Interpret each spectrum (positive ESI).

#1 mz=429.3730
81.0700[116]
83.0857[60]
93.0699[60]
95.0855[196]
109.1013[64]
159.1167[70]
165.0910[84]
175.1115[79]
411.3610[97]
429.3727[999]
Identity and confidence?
Mass differences fit H2O to 411.3610. Tentatively CCC(CCC(C)C1CCC2C3C(=O)C=C4CC(O)CCC4(C)C3CCC12C)C(C)C or a related isomer (C29H48O2, [M+H]+). Confidence 0.51. Retention time: 14.2 min.
Chance of each structure for C29H48O2 [M+H]+: CCC(CCC(C)C1CCC2C3C(=O)C=C4CC(O)CCC4(C)C3CCC12C)C(C)C 19%; Stigmastane-3,6-dione, CCC(CCC(C)C1CCC2C3CC(=O)C4CC(=O)CCC4(C)C3CCC12C)C(C)C 5%; CCC(CCC(C)C1CCC2C3C(C=O)=C4CC(O)CCC4(C)C3CCC12C)C(C)C 5%; CCC(CCC(C)C1CCC2C3C(=O)C(=O)C4CCCCC4(C)C3CCC12C)C(C)C 4%; CC(C)C(CCO)CCC(C)C1CCC2C3C(=O)C=C4CCCCC4(C)C3CCC12C 3%; something else 64%

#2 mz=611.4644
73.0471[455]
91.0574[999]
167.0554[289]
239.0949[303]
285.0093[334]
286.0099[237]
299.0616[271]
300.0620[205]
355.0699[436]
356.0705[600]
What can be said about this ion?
Ion formula C37H64NaO5+; adduct and structure open. This ion alone may not settle the call. Much of the strong signal is not assigned to this ion. Retention time: 14.6 min.

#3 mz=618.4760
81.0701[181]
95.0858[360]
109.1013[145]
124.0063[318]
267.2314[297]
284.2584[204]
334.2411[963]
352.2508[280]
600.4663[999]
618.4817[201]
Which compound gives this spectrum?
Mass differences fit H2O to 600.4663. Likely formula C34H67NO6S ([M+H]+, ion C34H68NO6S+). Confidence 0.91. Retention time: 14.9 min.
Chance of each structure for C34H67NO6S [M+H]+: CC(C)CCCCCCCCCCCC(=O)CC(=O)NC(CS(=O)(=O)O)C(O)CCCCCCCCCCCC(C)C (in silico) 10%; something else 90%

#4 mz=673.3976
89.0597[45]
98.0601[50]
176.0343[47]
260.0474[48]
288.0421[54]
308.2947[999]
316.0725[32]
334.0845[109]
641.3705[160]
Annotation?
Mass differences fit CH4O to 641.3705. Small ions: 98.0601 C5H8NO+. No formula scored well. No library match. Retention time: 14.2 min.

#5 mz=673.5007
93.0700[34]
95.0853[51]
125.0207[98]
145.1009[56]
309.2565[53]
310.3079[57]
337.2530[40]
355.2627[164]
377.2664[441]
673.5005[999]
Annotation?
Small ions: 145.1009 C11H13+, 95.0853 C7H11+, 93.0700 C7H9+. Candidate ion formulas, none certain: C39H70NaO7+ (score 0.10, explains 80%). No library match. Retention time: 14.8 min.

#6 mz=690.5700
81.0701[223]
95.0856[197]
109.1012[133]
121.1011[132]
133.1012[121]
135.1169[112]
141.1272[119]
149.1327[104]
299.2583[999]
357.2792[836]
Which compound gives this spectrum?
Likely formula C42H72O6 ([M+NH4]+, ion C42H76NO6+). Confidence 0.73. Retention time: 15.0 min.

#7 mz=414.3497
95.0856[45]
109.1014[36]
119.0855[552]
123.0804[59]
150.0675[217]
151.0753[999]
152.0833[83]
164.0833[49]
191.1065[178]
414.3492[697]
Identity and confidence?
Small ions: 123.0804 C8H11O+, 119.0855 C9H11+. Candidate ion formulas, none certain: C24H49NO2P+ (score 0.21, explains 94%). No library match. Retention time: 14.9 min.

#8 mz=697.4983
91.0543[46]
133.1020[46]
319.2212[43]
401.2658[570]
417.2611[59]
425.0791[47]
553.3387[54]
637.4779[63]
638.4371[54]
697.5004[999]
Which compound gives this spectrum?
Mass differences fit C2H4O2 to 637.4779. Small ions: 91.0543 C7H7+. No formula scored well. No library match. Retention time: 14.3 min.

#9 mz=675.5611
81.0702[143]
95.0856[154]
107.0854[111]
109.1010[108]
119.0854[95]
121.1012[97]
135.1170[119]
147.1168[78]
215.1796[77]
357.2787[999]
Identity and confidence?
Small ions: 147.1168 C11H15+, 119.0854 C9H11+, 109.1010 C8H13+, 107.0854 C8H11+, 95.0856 C7H11+, 81.0702 C6H9+. Candidate ion formulas, none certain: C39H79O6S+ (score 0.10, explains 100%). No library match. Retention time: 14.8 min.

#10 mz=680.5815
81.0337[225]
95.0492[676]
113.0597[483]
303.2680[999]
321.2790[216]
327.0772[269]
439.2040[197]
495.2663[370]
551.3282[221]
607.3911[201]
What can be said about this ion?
Small ions: 113.0597 C6H9O2+, 95.0492 C6H7O+, 81.0337 C5H5O+. Candidate ion formulas, none certain: C41H78NO6+ (score 0.09, explains 64%). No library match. Retention time: 14.5 min.

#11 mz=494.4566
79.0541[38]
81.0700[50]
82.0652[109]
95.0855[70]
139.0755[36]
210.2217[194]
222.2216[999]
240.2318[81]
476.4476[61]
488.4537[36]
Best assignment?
A weak lead: Cer 31:2;O2, C31H59NO3, [M+H]+. Confidence 0.58. Retention time: 14.0 min.

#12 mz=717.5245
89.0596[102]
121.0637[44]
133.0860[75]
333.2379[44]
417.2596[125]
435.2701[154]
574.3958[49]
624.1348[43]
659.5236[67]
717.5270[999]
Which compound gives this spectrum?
Small ions: 133.0860 C6H13O3+, 89.0596 C4H9O2+. No formula scored well. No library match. Retention time: 14.1 min.

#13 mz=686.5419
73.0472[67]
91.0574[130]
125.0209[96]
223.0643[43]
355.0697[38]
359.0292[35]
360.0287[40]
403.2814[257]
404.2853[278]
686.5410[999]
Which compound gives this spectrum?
No formula scored well. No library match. Retention time: 14.6 min.

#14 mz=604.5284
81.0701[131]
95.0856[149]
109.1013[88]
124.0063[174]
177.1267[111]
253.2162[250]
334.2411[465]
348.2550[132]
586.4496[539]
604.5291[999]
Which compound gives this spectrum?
Small ions: 109.1013 C8H13+, 95.0856 C7H11+, 81.0701 C6H9+. No formula scored well. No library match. Retention time: 14.4 min.

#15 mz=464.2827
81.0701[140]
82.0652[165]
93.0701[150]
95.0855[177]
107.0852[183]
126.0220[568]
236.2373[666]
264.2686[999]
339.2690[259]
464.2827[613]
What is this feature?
[M+H-2H2O]+ of C26H45NO6S; best candidate, uncertain: Taurodeoxycholic acid, CC(CCC(=O)NCCS(=O)(=O)O)C1CCC2C3CCC4CC(O)CCC4(C)C3CC(O)C12C. Confidence 0.66. Retention time: 14.3 min.
Chance of each structure: Taurodeoxycholic acid, CC(CCC(=O)NCCS(=O)(=O)O)C1CCC2C3CCC4CC(O)CCC4(C)C3CC(O)C12C as [M+H-2H2O]+ 66%; CC(CCC(=O)NCCS(=O)(=O)O)C1CCC2=C3CCC4CC(O)CCC4(C)C3CCC21C as [M+H-H2O]+ 8%; something else 26%

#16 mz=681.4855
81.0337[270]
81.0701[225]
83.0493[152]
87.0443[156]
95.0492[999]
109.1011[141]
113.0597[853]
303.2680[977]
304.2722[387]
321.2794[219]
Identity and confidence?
Tentatively Tris(2,4-di-tert-butylphenyl)phosphate, CC(C)(C)c1ccc(OP(=O)(Oc2ccc(C(C)(C)C)cc2C(C)(C)C)Oc2ccc(C(C)(C)C)cc2C(C)(C)C)c(C(C)(C)C)c1 or a related isomer (C42H63O4P, [M+NH4]+). What was isolated is the M+1 isotope of that ion. Confidence 0.66. Retention time: 14.5 min.

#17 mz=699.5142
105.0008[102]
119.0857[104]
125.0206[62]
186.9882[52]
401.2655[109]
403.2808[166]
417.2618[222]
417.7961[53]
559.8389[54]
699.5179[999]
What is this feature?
Small ions: 119.0857 C9H11+. No formula scored well. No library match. Retention time: 14.9 min.

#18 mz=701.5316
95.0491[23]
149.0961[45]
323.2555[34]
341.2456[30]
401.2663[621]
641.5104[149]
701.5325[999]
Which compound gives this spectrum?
Mass differences fit C2H4O2 to 641.5104. Small ions: 149.0961 C10H13O+. No formula scored well. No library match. Retention time: 15.1 min.

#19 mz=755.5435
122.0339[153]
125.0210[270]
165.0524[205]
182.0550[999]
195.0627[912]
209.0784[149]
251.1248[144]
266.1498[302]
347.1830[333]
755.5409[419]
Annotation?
Candidate ion formulas, none certain: C44H76NaO8+ (score 0.10, explains 92%). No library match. Retention time: 15.0 min.

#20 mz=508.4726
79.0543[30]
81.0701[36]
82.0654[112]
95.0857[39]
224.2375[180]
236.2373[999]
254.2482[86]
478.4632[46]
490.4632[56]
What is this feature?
Fragment formulas: 236.2373 C16H30N+, 224.2375 C15H30N+, 82.0654 C5H8N+. Likely formula C32H61NO3 ([M+H]+, ion C32H62NO3+). Confidence 0.82. Retention time: 14.6 min.

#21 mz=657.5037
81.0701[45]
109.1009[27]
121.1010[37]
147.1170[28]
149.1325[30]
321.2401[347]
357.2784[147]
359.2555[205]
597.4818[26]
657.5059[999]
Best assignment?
Tentative composition C39H70NaO6+. Retention time: 14.8 min.

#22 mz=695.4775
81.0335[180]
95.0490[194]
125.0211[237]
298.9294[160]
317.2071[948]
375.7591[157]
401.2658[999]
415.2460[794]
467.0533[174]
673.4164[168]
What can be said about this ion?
Small ions: 95.0490 C6H7O+, 81.0335 C5H5O+. No formula scored well. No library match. Retention time: 14.6 min.

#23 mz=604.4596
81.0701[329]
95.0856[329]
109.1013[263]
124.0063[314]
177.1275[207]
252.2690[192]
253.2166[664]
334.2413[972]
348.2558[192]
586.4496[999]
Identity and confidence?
Mass differences fit H2O to 586.4496. Main product ions: 586.4496 C33H64NO5S+, 334.2413 C17H36NO3S+, 253.2166 C16H29O2+. Likely formula C33H65NO6S ([M+H]+, ion C33H66NO6S+). Class: Fatty Acyls. Confidence 0.80. Retention time: 14.4 min.

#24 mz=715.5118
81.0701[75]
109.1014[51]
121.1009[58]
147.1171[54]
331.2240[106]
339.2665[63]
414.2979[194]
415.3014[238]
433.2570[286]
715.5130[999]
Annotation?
Small ions: 147.1171 C11H15+, 109.1014 C8H13+, 81.0701 C6H9+. No formula scored well. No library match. Retention time: 14.2 min.

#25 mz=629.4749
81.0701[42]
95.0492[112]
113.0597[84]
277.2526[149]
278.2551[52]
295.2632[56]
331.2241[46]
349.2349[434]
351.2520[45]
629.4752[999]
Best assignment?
Small ions: 113.0597 C6H9O2+, 95.0492 C6H7O+, 81.0701 C6H9+. No formula scored well. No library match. Retention time: 14.1 min.

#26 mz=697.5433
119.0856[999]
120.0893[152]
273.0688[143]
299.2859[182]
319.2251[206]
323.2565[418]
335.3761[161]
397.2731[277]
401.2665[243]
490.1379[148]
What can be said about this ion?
Small ions: 119.0856 C9H11+. No formula scored well. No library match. Retention time: 14.9 min.

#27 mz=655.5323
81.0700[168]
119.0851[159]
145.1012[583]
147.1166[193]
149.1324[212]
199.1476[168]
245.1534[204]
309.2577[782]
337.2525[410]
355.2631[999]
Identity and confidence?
Likely formula C42H70O5 ([M+H]+, ion C42H71O5+). Class: Steroids and steroid derivatives. Confidence 0.86. Retention time: 14.8 min.
Chance of each structure for C42H70O5 [M+H]+: 12-keto lithocholic acid-oleic acid, CCCCCCCCC=CCCCCCCCC(=O)OC1CCC2(C)C(CCC3C2CC(=O)C2(C)C(C(C)CCC(=O)O)CCC32)C1 (in silico) 15%; something else 85%

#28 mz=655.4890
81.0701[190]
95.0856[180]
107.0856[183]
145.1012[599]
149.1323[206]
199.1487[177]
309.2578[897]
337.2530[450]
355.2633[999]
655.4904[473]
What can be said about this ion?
Small ions: 149.1323 C11H17+, 145.1012 C11H13+, 107.0856 C8H11+, 95.0856 C7H11+, 81.0701 C6H9+. Candidate ion formulas, none certain: C36H67N2O8+ (score 0.20, explains 100%). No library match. Retention time: 14.7 min.

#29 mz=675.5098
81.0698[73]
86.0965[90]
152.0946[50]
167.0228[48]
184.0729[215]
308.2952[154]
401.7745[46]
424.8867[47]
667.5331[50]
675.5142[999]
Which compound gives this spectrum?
Small ions: 86.0965 C5H12N+, 81.0698 C6H9+. Candidate ion formulas, none certain: C35H71N4O6S+ (score 0.08, explains 64%). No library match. Retention time: 14.2 min.

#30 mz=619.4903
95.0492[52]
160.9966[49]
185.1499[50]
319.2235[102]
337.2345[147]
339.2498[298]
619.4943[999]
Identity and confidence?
Small ions: 95.0492 C6H7O+. Candidate ion formulas, none certain: C33H67N2O8+ (score 0.20, explains 77%). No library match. Retention time: 14.2 min.

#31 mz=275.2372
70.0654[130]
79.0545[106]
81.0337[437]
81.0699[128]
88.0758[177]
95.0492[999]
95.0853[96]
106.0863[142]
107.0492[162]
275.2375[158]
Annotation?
Small ions: 107.0492 C7H7O+, 95.0853 C7H11+, 95.0492 C6H7O+, 81.0699 C6H9+, 81.0337 C5H5O+, 79.0545 C6H7+, 70.0654 C4H8N+. No formula scored well. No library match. Retention time: 15.0 min.

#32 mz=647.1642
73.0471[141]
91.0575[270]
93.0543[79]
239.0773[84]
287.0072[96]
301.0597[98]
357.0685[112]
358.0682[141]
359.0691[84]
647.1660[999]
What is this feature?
Small ions: 93.0543 C3H9O3+. No formula scored well. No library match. Retention time: 15.0 min.

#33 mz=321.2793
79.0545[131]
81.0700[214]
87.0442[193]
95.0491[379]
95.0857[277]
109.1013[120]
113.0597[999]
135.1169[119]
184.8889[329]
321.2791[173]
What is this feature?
Fragments: 113.0597 C6H9O2+, 95.0857 C7H11+, 95.0491 C6H7O+, 87.0442 C4H7O2+, 81.0700 C6H9+, 79.0545 C6H7+. Likely formula C21H36O2 ([M+H]+, ion C21H37O2+). Confidence 0.72. Retention time: 14.6 min.

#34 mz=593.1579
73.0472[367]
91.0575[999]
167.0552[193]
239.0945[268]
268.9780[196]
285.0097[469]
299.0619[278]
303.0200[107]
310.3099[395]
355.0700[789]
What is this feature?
Likely siloxane background ion. Confidence 0.95. Retention time: 15.0 min.

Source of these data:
The study covers: Homo sapiens, Solanum lycopersicum
Instrument: Q Exactive
This injection: extract: 70/30 methanol/water, SPE; group: mixture percent fecal 1_fecal 2_tomato_serum: 50_50_0_0; material: mixture of extracts; method: C18-polar chromatography, positive mode, Q Exactive
Study: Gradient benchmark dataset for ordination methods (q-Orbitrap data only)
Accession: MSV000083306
